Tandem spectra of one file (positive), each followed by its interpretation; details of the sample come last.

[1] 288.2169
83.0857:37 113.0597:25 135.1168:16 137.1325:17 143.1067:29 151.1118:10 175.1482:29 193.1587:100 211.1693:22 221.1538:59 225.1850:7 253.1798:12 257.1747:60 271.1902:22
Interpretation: By mass alone: 143.1067 C8H15O2+, 137.1325 C10H17+, 113.0597 C6H9O2+, 83.0857 C6H11+. Retention time: 9.5 min.

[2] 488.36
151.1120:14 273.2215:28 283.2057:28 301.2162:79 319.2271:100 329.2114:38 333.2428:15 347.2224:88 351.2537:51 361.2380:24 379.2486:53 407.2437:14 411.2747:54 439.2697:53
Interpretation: By mass alone: 151.1120 C10H15O+. Retention time: 10.4 min.

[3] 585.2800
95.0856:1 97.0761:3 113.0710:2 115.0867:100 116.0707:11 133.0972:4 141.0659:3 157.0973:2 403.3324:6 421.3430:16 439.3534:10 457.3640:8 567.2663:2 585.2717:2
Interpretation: By mass alone: 116.0707 C5H10NO2+, 115.0867 C5H11N2O+. Retention time: 9.5 min.

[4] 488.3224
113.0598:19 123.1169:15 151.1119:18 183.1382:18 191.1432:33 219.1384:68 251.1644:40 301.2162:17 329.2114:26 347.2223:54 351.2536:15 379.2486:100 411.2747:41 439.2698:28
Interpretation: By mass alone: 151.1119 C10H15O+, 123.1169 C9H15+, 113.0598 C6H9O2+. Retention time: 10.2 min.

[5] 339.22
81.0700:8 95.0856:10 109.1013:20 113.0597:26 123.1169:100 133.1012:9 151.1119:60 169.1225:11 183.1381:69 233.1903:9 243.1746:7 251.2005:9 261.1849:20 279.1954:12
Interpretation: By mass alone: 151.1119 C10H15O+, 133.1012 C10H13+, 123.1169 C9H15+, 113.0597 C6H9O2+, 109.1013 C8H13+, 95.0856 C7H11+, 81.0700 C6H9+. Retention time: 9.9 min.

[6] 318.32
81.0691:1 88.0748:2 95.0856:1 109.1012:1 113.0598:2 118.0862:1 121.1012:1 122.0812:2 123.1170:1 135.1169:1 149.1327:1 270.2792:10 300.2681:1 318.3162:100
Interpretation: By mass alone: 118.0862 C5H12NO2+, 113.0598 C6H9O2+, 109.1012 C8H13+, 95.0856 C7H11+. Retention time: 9.6 min.

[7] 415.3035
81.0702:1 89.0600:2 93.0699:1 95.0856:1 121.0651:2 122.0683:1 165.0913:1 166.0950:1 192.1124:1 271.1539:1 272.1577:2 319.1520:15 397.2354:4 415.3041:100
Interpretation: By mass alone: 165.0913 C10H13O2+, 121.0651 C8H9O+, 93.0699 C7H9+, 89.0600 C4H9O2+. Retention time: 10.7 min.

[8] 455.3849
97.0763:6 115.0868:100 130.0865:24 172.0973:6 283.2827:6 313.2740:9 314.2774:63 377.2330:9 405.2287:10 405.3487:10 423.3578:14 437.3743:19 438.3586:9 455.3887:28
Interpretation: By mass alone: 172.0973 C8H14NO3+, 130.0865 C6H12NO2+, 115.0868 C5H11N2O+, 97.0763 C5H9N2+. Retention time: 10.2 min.

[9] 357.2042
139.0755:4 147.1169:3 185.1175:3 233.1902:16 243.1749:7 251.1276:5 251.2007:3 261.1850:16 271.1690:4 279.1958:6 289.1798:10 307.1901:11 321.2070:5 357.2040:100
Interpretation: By mass alone: 147.1169 C11H15+. Retention time: 9.5 min.

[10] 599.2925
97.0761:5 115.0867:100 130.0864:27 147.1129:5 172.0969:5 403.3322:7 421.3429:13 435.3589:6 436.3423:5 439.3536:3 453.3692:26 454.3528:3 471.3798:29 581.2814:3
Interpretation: By mass alone: 172.0969 C8H14NO3+, 147.1129 C6H15N2O2+, 130.0864 C6H12NO2+, 115.0867 C5H11N2O+. Retention time: 9.7 min.

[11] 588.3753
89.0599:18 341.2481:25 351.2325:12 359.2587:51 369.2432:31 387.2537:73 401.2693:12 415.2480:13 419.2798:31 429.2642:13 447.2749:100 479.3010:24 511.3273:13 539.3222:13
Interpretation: By mass alone: 89.0599 C4H9O2+. Possible markers: 89.0599 (polyethylene glycol unit). Retention time: 10.6 min.

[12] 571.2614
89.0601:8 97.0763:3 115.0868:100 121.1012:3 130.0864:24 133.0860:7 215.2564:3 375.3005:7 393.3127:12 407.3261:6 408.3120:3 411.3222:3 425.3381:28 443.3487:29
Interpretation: By mass alone: 133.0860 C6H13O3+, 130.0864 C6H12NO2+, 115.0868 C5H11N2O+, 89.0601 C4H9O2+. Retention time: 9.2 min.

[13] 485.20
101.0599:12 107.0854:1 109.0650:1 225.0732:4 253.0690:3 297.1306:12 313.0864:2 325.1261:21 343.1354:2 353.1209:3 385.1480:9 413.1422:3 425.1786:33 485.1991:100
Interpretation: By mass alone: 101.0599 C5H9O2+. Retention time: 9.2 min.

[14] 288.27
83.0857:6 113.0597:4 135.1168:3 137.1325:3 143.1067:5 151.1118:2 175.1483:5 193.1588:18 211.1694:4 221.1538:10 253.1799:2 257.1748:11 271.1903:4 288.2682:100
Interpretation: By mass alone: 137.1325 C10H17+, 135.1168 C10H15+, 83.0857 C6H11+. Retention time: 9.6 min.

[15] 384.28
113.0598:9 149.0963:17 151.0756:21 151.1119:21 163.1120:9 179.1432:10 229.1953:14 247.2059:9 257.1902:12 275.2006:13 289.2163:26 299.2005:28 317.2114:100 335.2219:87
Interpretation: By mass alone: 163.1120 C11H15O+, 151.1119 C10H15O+, 151.0756 C9H11O2+, 149.0963 C10H13O+, 113.0598 C6H9O2+. Retention time: 10.3 min.

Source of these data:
Source given for the study: environmental samples
Mass spectrometer: Q Exactive
Study design: Untargeted LC-MS/MS of solid-phase extracted dissolved organic matter from coral reef waters around Moorea. Samples include reef and mesocosm incubation waters with corals and algae, plus process blanks.
Setting: coral reef, Moorea
Material: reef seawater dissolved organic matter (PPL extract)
Extract: solid-phase extraction (PPL)
Study: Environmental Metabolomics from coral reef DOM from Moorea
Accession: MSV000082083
